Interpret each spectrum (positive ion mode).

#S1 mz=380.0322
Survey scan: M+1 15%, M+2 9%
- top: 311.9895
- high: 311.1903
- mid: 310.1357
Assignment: Likely inorganic or metal-containing ion. This scan alone may not settle the call. Confidence 0.78. tR 1913 s. CE 35.

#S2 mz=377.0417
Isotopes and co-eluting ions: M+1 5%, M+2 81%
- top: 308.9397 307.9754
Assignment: Likely inorganic or metal-containing ion. This scan alone may not settle the call. Confidence 0.78. tR 1914 s. CE 35.

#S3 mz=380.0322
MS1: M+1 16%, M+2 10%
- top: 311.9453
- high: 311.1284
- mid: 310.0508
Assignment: Likely inorganic or metal-containing ion. This scan alone may not settle the call. Confidence 0.78. tR 1915 s. CE 35.

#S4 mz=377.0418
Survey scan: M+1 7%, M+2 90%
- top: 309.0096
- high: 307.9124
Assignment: Likely inorganic or metal-containing ion. This scan alone may not settle the call. Confidence 0.78. tR 1916 s. CE 35.

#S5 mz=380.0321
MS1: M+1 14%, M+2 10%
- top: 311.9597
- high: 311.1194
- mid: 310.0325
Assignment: Likely inorganic or metal-containing ion. This scan alone may not settle the call. Confidence 0.78. tR 1917 s. CE 35.

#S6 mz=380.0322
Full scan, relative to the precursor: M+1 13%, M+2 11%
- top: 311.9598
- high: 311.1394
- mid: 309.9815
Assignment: Likely inorganic or metal-containing ion. This scan alone may not settle the call. Confidence 0.78. tR 1919 s. CE 35.

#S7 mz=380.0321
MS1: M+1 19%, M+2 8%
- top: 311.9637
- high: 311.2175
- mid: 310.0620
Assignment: Likely inorganic or metal-containing ion. Confidence 0.80. tR 1920 s. CE 35.

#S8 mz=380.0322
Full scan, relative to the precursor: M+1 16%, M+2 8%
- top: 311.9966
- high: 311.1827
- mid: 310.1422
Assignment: Likely inorganic or metal-containing ion. This scan alone may not settle the call. Confidence 0.78. tR 1922 s. CE 35.

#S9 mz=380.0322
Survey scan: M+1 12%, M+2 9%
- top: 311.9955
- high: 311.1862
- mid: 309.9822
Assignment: Likely inorganic or metal-containing ion. This scan alone may not settle the call. Confidence 0.78. tR 1924 s. CE 35.

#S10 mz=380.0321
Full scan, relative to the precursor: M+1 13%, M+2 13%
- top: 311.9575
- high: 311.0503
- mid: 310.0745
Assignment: Likely inorganic or metal-containing ion. This scan alone may not settle the call. Confidence 0.78. tR 1926 s. CE 35.

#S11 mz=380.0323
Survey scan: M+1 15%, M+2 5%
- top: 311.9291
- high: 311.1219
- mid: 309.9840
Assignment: Likely inorganic or metal-containing ion. This scan alone may not settle the call. Confidence 0.78. tR 1928 s. CE 35.

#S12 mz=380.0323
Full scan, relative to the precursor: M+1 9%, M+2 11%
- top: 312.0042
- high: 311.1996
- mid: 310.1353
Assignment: Likely inorganic or metal-containing ion. This scan alone may not settle the call. Confidence 0.78. tR 1930 s. CE 35.

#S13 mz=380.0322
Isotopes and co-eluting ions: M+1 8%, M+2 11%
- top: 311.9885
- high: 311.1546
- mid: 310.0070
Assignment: Likely inorganic or metal-containing ion. This scan alone may not settle the call. Confidence 0.78. tR 1932 s. CE 35.

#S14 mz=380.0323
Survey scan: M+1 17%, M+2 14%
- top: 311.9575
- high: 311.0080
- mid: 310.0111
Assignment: Likely inorganic or metal-containing ion. This scan alone may not settle the call. Confidence 0.78. tR 1954 s. CE 35.

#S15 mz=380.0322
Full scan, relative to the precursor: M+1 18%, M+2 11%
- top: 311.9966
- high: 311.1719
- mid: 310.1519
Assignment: Likely inorganic or metal-containing ion. This scan alone may not settle the call. Confidence 0.78. tR 1956 s. CE 35.

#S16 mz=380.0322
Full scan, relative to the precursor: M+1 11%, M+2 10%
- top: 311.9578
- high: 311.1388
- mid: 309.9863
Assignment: Likely inorganic or metal-containing ion. This scan alone may not settle the call. Confidence 0.78. tR 1958 s. CE 35.

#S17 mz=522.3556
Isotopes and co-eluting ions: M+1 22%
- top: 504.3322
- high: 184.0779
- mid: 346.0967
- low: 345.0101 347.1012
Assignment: Best ion formula, uncertain: C26H53NO7P+. Much of the strong signal is not assigned to this ion. tR 1958 s. CE 35.

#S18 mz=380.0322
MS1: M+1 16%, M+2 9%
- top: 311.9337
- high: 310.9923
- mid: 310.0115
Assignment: Likely inorganic or metal-containing ion. This scan alone may not settle the call. Confidence 0.78. tR 1959 s. CE 35.

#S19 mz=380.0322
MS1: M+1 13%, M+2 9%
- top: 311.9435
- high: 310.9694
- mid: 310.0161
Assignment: Likely inorganic or metal-containing ion. This scan alone may not settle the call. Confidence 0.78. tR 1961 s. CE 35.

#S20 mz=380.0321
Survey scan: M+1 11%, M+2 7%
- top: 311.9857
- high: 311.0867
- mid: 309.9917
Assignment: Likely inorganic or metal-containing ion. This scan alone may not settle the call. Confidence 0.78. tR 1963 s. CE 35.

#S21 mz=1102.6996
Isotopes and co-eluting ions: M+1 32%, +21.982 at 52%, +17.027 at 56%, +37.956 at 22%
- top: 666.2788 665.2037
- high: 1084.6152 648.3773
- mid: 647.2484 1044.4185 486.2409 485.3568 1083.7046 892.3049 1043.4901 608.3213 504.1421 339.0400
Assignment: [M+H]+ of C60H92N8O11; a weak lead is Aureobasidin A, CCC(C)C1NC(=O)C2CCCN2C(=O)C(Cc2ccccc2)N(C)C(=O)C(Cc2ccccc2)NC(=O)C(C(C)C)N(C)C(=O)C(C(C)CC)OC(=O)C(C(C)(C)O)N(C)C(=O)C(CC(C)C)NC(=O)C(C(C)C)N(C)C1=O or something close to it. The selected precursor is its M+1 isotope peak. Confidence 0.52. tR 1963 s. CE 35.

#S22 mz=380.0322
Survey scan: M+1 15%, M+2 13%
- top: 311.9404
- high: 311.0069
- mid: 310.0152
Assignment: Likely inorganic or metal-containing ion. This scan alone may not settle the call. Confidence 0.78. tR 1965 s. CE 35.

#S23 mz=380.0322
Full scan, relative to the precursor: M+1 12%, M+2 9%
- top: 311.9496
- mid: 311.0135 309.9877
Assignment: Likely inorganic or metal-containing ion. This scan alone may not settle the call. Confidence 0.78. tR 1967 s. CE 35.

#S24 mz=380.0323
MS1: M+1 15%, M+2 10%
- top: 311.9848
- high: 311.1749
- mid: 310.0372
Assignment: Likely inorganic or metal-containing ion. This scan alone may not settle the call. Confidence 0.78. tR 1969 s. CE 35.

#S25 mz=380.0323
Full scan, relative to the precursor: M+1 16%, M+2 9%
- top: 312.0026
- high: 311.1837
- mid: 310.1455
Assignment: Likely inorganic or metal-containing ion. This scan alone may not settle the call. Confidence 0.78. tR 1970 s. CE 35.

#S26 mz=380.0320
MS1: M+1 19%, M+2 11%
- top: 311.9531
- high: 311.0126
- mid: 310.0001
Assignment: Likely inorganic or metal-containing ion. This scan alone may not settle the call. Confidence 0.78. tR 1972 s. CE 35.

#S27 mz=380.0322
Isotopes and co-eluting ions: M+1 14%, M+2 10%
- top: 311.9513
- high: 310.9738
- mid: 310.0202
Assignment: Likely inorganic or metal-containing ion. This scan alone may not settle the call. Confidence 0.78. tR 1973 s. CE 35.

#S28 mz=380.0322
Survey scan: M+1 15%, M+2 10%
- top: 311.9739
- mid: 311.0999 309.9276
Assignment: Likely inorganic or metal-containing ion. This scan alone may not settle the call. Confidence 0.78. tR 1975 s. CE 35.

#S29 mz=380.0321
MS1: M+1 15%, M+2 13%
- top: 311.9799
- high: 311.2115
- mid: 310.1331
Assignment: Likely inorganic or metal-containing ion. This scan alone may not settle the call. Confidence 0.78. tR 1977 s. CE 35.

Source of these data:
Species named by the depositors: Spinacia oleracea
Acquired on: LTQ-FT (Thermo Fisher Scientific)
Sample metadata: tissue: leaf; treatment: no film; organism: Spinacia oleracea; cultivar: Nihon
